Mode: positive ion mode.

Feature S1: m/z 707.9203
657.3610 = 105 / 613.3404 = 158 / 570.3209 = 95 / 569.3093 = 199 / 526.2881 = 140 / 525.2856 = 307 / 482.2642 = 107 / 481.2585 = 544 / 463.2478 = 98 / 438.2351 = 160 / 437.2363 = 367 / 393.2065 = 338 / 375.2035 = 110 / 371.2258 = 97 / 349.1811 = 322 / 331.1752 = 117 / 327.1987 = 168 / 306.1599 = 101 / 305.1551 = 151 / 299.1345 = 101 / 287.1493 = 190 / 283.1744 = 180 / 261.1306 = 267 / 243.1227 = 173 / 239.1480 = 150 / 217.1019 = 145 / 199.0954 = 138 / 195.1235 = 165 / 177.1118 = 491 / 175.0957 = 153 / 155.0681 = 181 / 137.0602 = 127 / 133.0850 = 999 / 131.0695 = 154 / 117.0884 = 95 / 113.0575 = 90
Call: Small ions: 137.0602 C8H9O2+. RT = 5.1 min

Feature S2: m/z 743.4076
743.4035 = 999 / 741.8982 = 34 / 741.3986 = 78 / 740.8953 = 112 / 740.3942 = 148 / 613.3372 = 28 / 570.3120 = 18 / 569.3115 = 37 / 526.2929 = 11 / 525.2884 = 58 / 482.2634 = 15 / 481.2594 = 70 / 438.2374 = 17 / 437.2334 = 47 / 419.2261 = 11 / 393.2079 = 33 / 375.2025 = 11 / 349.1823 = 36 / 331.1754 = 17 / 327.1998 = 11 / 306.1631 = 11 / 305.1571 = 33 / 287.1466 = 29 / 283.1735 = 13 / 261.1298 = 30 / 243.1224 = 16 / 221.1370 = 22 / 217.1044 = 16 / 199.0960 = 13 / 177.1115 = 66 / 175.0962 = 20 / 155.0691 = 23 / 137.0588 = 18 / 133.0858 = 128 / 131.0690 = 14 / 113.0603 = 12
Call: Small ions: 133.0858 C6H13O3+, 113.0603 C6H9O2+. RT = 5.1 min

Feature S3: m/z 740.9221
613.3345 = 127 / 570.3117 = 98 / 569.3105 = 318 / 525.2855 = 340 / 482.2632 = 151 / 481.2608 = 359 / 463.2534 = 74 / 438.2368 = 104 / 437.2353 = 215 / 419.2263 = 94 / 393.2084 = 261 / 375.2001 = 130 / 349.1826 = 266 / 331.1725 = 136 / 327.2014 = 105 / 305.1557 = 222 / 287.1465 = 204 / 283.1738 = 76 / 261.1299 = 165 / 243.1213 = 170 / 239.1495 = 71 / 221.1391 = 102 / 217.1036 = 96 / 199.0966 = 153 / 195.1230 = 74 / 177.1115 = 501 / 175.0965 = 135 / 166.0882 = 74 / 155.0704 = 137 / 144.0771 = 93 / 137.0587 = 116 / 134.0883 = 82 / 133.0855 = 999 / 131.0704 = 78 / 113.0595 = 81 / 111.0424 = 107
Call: Small ions: 155.0704 C8H11O3+, 131.0704 C6H11O3+, 113.0595 C6H9O2+. RT = 5.1 min

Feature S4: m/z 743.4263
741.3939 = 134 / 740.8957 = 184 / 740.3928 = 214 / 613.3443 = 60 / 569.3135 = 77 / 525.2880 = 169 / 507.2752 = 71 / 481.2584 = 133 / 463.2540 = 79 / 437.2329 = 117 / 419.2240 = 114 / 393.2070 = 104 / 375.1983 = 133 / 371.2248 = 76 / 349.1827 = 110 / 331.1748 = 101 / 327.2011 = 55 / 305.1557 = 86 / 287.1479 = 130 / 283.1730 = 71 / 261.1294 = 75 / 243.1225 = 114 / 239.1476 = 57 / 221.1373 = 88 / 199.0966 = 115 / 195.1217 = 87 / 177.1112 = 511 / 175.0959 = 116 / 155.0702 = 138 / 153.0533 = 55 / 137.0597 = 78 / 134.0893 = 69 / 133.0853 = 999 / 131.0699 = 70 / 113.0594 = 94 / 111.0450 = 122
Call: Small ions: 155.0702 C8H11O3+. RT = 5.1 min

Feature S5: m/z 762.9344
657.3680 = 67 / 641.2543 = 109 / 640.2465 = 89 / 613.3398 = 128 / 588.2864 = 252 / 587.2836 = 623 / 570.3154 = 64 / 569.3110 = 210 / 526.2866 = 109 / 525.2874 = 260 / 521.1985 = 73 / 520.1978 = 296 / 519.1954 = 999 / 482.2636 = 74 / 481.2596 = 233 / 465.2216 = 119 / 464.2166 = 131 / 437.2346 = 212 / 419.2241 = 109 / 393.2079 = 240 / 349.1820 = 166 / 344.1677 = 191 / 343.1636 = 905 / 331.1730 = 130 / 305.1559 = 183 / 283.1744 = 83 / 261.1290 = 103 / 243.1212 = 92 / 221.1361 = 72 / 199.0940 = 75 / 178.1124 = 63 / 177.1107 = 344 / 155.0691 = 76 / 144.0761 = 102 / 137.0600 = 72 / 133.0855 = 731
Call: Small ions: 144.0761 C5H10N3O2+, 137.0600 C8H9O2+. RT = 5.2 min

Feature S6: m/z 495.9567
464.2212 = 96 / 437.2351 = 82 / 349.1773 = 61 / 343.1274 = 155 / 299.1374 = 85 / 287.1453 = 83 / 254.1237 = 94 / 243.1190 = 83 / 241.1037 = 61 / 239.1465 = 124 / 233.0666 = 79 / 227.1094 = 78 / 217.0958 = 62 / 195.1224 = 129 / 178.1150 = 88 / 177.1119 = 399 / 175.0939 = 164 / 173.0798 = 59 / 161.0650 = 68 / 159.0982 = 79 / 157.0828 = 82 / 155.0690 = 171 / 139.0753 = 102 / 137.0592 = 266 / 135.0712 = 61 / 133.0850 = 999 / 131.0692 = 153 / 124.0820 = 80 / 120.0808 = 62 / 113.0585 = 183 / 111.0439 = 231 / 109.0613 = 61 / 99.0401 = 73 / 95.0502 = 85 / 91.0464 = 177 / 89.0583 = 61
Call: Small ions: 120.0808 C8H10N+, 111.0439 C6H7O2+. RT = 5.2 min

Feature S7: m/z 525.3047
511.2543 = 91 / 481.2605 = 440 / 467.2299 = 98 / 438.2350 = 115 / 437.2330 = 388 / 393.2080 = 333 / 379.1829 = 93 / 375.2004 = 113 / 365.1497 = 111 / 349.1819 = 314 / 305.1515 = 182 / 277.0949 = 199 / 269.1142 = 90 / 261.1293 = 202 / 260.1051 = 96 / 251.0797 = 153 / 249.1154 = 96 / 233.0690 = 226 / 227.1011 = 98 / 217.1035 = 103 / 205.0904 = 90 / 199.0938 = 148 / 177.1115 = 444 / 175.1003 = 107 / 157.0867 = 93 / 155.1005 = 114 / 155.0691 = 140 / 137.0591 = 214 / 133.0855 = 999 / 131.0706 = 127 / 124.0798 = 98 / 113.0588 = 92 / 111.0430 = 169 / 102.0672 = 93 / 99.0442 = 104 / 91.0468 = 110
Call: Small ions: 131.0706 C6H11O3+, 99.0442 C5H7O2+. RT = 5.2 min

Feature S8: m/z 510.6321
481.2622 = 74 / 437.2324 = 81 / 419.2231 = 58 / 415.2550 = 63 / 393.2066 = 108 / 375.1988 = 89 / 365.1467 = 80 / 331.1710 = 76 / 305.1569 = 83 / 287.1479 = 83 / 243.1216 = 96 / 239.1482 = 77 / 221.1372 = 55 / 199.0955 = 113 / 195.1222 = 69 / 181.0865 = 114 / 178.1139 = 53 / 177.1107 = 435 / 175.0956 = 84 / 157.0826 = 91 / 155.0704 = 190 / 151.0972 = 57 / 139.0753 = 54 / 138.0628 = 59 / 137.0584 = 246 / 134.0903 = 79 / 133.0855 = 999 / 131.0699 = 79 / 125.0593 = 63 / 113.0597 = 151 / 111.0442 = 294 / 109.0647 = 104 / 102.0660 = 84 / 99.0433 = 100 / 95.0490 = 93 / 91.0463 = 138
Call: Small ions: 155.0704 C8H11O3+, 113.0597 C6H9O2+, 111.0442 C6H7O2+, 109.0647 C7H9O+, 95.0490 C6H7O+. RT = 5.2 min

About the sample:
Organisms in the study include: Homo sapiens, Rattus norvegicus
Mass spectrometer: maXis
Preparation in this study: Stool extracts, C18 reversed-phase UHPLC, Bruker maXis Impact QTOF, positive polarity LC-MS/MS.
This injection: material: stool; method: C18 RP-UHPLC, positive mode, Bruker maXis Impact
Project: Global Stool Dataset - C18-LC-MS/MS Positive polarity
Keywords: Stool
Repository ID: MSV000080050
